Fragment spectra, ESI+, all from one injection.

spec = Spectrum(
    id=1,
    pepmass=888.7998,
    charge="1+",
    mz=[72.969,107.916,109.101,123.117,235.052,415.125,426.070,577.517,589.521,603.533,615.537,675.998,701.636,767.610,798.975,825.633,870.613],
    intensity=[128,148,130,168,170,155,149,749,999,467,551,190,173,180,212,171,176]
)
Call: Composition C56H106NO6+; not identified further.

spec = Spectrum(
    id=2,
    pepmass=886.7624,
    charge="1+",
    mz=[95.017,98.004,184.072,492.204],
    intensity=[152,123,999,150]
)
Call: Ion C52H105NO7P+, likely [M+H]+ of C52H104NO7P; structure open.
Fragment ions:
- 184.072 C5H15NO4P+

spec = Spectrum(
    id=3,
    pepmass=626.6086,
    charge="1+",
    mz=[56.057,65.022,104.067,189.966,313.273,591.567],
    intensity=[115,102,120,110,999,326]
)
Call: Best ion formula, uncertain: C39H80NO4+.
Fragment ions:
- 591.567 C39H75O3+
- 313.273 C19H37O3+

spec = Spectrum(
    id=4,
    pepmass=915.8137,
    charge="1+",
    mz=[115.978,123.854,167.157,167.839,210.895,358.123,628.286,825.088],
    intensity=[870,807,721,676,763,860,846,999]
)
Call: Best ion formula, uncertain: C57H107N2O6+. Another ion of the same compound would help confirm this. Much of the strong signal is not assigned to this ion.

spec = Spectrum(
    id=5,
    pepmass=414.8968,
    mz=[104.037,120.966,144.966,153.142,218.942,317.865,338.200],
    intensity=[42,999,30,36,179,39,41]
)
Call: Likely inorganic or metal-containing ion.

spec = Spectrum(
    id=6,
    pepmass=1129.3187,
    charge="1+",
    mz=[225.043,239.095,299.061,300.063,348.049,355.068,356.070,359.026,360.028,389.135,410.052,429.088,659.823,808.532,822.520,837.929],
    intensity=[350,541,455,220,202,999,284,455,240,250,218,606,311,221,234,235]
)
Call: Likely siloxane background ion.

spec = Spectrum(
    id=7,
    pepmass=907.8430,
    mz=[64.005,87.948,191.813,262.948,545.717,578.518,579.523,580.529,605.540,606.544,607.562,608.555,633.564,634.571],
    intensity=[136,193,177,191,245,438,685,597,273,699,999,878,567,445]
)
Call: Best ion formula, uncertain: C56H111N2O6+. Another ion of the same compound would help confirm this.

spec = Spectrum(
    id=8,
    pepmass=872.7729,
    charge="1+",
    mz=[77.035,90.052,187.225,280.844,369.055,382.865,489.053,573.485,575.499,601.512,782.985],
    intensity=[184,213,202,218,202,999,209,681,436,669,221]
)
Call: Best ion formula, uncertain: C55H102NO6+.

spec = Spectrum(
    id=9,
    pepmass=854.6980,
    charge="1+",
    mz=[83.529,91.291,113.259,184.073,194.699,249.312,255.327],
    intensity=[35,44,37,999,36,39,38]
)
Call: Ion C50H97NO7P+, likely [M+H]+ of C50H96NO7P; structure open. A better scan would help confirm this.
Fragment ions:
- 184.073 C5H15NO4P+

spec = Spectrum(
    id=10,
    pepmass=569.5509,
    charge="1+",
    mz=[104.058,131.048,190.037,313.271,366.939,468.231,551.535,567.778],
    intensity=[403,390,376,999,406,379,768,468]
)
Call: Composition C36H73O4+; not identified further. Much of the strong signal is not assigned to this ion.

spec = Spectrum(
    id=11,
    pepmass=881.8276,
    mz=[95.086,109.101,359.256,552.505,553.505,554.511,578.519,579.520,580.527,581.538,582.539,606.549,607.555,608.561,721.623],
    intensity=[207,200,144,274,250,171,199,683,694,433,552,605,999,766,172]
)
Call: Best ion formula, uncertain: C54H109N2O6+. Another ion of the same compound would help confirm this.

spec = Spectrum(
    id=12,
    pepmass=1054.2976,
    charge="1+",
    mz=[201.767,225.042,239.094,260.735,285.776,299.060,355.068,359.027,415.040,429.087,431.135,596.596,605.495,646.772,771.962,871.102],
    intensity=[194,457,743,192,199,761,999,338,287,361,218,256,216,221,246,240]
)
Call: Likely siloxane background ion.

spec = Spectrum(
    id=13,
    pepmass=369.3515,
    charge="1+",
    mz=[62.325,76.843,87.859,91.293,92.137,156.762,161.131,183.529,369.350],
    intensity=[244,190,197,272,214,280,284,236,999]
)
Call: Composition C27H45+; not identified further. A better scan would help confirm this. Much of the strong signal is not assigned to this ion.

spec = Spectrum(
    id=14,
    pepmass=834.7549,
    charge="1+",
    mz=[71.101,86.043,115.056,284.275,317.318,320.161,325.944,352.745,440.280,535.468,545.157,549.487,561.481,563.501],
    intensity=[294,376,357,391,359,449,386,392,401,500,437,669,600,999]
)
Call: Ion C52H100NO6+, likely [M+NH4]+ of C52H96O6; structure open.

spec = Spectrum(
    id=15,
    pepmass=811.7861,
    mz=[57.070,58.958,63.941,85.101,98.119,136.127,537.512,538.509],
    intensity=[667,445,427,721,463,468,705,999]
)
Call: Best ion formula, uncertain: C50H103N2O5+.

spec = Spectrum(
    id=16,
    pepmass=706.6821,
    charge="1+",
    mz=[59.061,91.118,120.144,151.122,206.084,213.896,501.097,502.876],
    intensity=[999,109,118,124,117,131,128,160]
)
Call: Not annotated.

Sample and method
Species: Homo sapiens
MS platform: Thermo Q Exactive Orbitrap
Genotype: empty vector control
Extract: butanol-methanol 1:1
Material: prostate cancer cells
Strain: CWR22res
Run details: chromatography: Reversed phase; Acquity CSH C18 (100 x 2.1mm, 1.7um); condition: CWR22res_EV
Dataset: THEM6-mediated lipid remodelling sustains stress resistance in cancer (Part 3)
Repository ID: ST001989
